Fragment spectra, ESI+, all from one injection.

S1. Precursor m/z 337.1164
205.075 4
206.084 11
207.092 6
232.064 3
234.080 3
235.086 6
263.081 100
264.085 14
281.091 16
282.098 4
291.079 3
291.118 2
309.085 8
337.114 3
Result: Reads as metal adduct ion. Confidence 0.51. Eluted at 5.8 min.

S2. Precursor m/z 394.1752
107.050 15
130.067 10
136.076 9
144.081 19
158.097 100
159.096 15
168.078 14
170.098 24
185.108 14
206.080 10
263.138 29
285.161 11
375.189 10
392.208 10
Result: Low-mass fragments fit 158.097 C11H12N+, 144.081 C10H10N+, 136.076 C8H10NO+, 107.050 C7H7O+. No formula scored well. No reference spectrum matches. Eluted at 3.7 min.

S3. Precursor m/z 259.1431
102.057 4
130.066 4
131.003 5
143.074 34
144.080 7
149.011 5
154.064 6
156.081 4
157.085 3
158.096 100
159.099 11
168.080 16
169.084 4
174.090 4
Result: Precursor loses C3H9NO2 to 168.080. Low-mass fragments fit 158.096 C11H12N+. No formula scored well. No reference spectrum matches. Eluted at 4.0 min.

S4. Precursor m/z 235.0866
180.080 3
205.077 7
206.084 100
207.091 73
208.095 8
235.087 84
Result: Best ion formula, uncertain: C15H11N2O+. This spectrum alone may not be enough to confirm it. Confidence 0.80. Eluted at 4.1 min.
Assigned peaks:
  205.077: C14H9N2+
  206.084: C14H10N2+•
  235.087: C15H11N2O+ (precursor)

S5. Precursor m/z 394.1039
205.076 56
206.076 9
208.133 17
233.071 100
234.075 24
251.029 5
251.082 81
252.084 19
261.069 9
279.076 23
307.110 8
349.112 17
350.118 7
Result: Ranked ion formulas (unconfirmed): C15H19F3N3O4S+ 0.47. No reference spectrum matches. Eluted at 5.1 min.

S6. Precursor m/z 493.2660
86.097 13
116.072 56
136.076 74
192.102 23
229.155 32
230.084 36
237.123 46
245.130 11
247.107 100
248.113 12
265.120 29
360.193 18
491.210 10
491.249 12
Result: Best ion formula, uncertain: C24H37N4O7+. Confidence 0.56. Eluted at 3.7 min.
Assigned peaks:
  86.097: C5H12N+
  116.072: C5H10NO2+
  136.076: C8H10NO+
  192.102: C11H14NO2+
  229.155: C11H21N2O3+
  230.084: C16H10N2+•
  237.123: C12H17N2O3+
  245.130: C14H17N2O2+
  247.107: C13H15N2O3+
  265.120: C16H15N3O+•
  360.193: C19H26N3O4+

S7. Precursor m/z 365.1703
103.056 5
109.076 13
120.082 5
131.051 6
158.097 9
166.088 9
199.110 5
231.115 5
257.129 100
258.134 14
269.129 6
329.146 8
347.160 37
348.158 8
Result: Precursor loses H2O to 347.160. Low-mass fragments fit 158.097 C11H12N+, 109.076 C6H9N2+. No formula scored well. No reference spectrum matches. Eluted at 1.8 min.

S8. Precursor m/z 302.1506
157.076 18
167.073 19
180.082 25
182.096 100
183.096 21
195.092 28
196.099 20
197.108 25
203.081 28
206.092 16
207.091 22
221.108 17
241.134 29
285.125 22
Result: Ion C16H20N3O3+, likely [M+H]+ of C16H19N3O3; structure open. Confidence 0.72. Eluted at 2.6 min.
Assigned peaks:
  157.076: C10H9N2+
  167.073: C12H9N+•
  182.096: C13H12N+
  195.092: C13H11N2+
  196.099: C13H12N2+•
  197.108: C13H13N2+
  203.081: C11H11N2O2+
  206.092: C10H12N3O2+
  207.091: C14H11N2+
  221.108: C15H13N2+
  241.134: C15H17N2O+

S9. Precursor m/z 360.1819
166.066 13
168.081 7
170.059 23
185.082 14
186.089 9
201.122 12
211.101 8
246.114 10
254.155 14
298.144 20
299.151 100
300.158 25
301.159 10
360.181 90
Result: Low-mass fragments fit 166.066 C12H8N+. No formula scored well. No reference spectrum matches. Eluted at 3.4 min.

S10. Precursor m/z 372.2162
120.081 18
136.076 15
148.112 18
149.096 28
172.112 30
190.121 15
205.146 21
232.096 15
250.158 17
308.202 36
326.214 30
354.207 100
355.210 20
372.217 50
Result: Precursor loses H2O to 354.207. Low-mass fragments fit 172.112 C12H14N+, 149.096 C10H13O+, 148.112 C10H14N+, 136.076 C8H10NO+, 120.081 C8H10N+. No formula scored well. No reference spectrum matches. Eluted at 3.8 min.

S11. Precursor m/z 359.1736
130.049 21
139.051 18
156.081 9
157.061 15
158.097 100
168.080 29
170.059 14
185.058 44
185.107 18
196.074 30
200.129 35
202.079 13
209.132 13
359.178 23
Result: Low-mass fragments fit 158.097 C11H12N+, 157.061 C6H9N2O3+, 156.081 C11H10N+. No formula scored well. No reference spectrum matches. Eluted at 1.4 min.

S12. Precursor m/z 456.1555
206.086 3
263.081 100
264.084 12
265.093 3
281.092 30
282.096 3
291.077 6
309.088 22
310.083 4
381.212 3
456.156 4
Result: Ion C26H22N3O5+, likely [M+H]+ of C26H21N3O5; structure open. Eluted at 5.9 min.

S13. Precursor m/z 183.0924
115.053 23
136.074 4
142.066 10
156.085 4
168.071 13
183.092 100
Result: Best ion formula, uncertain: C12H11N2+. This scan alone may not settle the call. Eluted at 3.4 min.

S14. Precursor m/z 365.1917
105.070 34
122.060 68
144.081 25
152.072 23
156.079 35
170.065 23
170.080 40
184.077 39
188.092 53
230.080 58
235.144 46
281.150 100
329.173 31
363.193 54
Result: Low-mass fragments fit 144.081 C10H10N+, 122.060 C7H8NO+, 105.070 C8H9+. No formula scored well. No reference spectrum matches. Eluted at 0.8 min.

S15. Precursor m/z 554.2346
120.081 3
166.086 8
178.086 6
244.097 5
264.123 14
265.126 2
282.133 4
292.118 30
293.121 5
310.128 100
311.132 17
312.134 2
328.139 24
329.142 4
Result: Ranked ion formulas (unconfirmed): C25H36N3O11+ 0.20. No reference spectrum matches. Eluted at 0.6 min.

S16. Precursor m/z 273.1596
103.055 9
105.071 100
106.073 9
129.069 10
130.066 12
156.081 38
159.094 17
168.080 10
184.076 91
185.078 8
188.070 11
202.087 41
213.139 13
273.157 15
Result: Precursor loses C2H4O2 to 213.139. Low-mass fragments fit 156.081 C11H10N+. No formula scored well. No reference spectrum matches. Eluted at 1.7 min.

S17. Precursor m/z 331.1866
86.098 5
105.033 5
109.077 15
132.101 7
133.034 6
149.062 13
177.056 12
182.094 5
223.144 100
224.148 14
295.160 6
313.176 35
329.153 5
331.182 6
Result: Precursor loses H2O to 313.176. Ranked ion formulas (unconfirmed): C15H27N2O6+ 0.81. The first would be C15H26N2O6 as [M+H]+. If C15H27N2O6+: main product ions: 313.176 C15H25N2O5+, 223.144 C12H19N2O2+, 109.077 C6H9N2+, 105.033 C7H5O+. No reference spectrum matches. Eluted at 1.3 min.

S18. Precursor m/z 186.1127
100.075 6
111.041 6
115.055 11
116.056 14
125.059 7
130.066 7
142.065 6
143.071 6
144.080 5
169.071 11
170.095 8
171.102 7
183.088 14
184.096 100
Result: Composition C9H16NO3+; not identified further. This scan alone may not settle the call. Eluted at 3.4 min.

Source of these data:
Source given for the study: food metagenome
Acquired on: maXis
Extract: ethanol
Material: food and beverage
Method: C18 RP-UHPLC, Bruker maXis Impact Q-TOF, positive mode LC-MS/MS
Dataset: Global Foodomics dataset 3500
